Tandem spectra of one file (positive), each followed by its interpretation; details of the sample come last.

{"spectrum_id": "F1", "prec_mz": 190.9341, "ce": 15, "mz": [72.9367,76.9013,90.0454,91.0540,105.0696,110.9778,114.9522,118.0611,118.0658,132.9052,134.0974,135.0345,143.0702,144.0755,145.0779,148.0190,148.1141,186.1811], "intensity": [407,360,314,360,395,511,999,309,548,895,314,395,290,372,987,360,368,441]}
Precursor loses SO3 to 110.9778. Formula: undetermined. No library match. The spectrum may be mixed. tR 62 s.

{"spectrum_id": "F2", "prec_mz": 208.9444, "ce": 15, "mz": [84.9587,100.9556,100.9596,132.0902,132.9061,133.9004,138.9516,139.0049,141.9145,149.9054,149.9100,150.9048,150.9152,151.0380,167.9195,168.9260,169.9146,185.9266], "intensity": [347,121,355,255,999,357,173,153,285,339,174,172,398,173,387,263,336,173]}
Likely inorganic or metal-containing ion. This scan alone may not settle the call. tR 361 s.

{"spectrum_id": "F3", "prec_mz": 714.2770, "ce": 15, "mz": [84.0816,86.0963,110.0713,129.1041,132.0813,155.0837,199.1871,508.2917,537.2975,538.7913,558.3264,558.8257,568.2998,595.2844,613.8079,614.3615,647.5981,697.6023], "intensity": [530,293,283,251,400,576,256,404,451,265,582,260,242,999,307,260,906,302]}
Formula: undetermined. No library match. The spectrum may be mixed. tR 369 s.

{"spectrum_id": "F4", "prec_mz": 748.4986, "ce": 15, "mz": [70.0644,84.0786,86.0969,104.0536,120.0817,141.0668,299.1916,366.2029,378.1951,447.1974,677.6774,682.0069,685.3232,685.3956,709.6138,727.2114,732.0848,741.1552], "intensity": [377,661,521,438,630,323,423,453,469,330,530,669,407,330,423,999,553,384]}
Formula: undetermined. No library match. The spectrum may be mixed. tR 369 s.

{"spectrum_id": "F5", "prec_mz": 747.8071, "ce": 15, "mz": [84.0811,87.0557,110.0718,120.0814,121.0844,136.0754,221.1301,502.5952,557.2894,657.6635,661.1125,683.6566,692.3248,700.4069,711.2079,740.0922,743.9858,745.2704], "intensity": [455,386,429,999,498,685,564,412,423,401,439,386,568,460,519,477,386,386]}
Formula: undetermined. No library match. The spectrum may be mixed. tR 377 s.

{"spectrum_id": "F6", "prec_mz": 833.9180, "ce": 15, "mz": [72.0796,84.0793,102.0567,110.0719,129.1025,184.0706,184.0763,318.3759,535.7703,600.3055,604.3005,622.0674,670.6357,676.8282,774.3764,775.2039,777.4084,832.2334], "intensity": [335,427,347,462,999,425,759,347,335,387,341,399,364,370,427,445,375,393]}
Formula: undetermined. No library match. The spectrum may be mixed. tR 378 s.

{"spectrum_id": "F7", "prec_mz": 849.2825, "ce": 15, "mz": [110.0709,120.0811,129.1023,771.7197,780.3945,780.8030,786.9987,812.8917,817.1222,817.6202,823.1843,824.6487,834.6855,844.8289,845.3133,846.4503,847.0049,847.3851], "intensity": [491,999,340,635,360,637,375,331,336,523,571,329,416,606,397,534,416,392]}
Formula: undetermined. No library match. The spectrum may be mixed. tR 380 s.

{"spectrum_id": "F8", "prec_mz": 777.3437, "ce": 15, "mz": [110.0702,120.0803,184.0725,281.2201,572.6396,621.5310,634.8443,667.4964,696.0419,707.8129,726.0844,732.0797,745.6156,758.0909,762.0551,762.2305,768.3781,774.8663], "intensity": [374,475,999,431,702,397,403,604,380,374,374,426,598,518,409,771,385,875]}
Formula: undetermined. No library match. The spectrum may be mixed. tR 382 s.

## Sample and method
Acquired on: Waters SYNAPT G2-S
